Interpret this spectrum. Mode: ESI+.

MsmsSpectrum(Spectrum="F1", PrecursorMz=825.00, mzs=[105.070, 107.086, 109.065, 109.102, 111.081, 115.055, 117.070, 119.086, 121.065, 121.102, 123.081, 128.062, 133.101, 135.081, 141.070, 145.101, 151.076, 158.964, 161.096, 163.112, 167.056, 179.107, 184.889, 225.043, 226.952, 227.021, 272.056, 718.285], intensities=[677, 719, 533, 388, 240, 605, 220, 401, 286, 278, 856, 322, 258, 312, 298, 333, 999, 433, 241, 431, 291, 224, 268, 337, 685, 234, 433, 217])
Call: By mass alone: 163.112 C11H15O+, 145.101 C11H13+, 141.070 C11H9+, 135.081 C9H11O+, 133.101 C10H13+, 123.081 C8H11O+, 121.102 C9H13+, 121.065 C8H9O+, 119.086 C9H11+, 117.070 C9H9+, 115.055 C9H7+, 111.081 C7H11O+, 109.102 C8H13+, 109.065 C7H9O+, 107.086 C8H11+, 105.070 C8H9+. Observed at 9.9 min.

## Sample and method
Instrument: Q Exactive HF
Preparation in this study: Natural product mixture at 5 ug/mL; Q Exactive HF; acquisition modes DDA, DIA (SWATH-like) and AIF.
Method: all-ion fragmentation (AIF), Q Exactive HF
Dose: 5 ug/mL
Material: mixture of natural product standards
Run type: standard
Project: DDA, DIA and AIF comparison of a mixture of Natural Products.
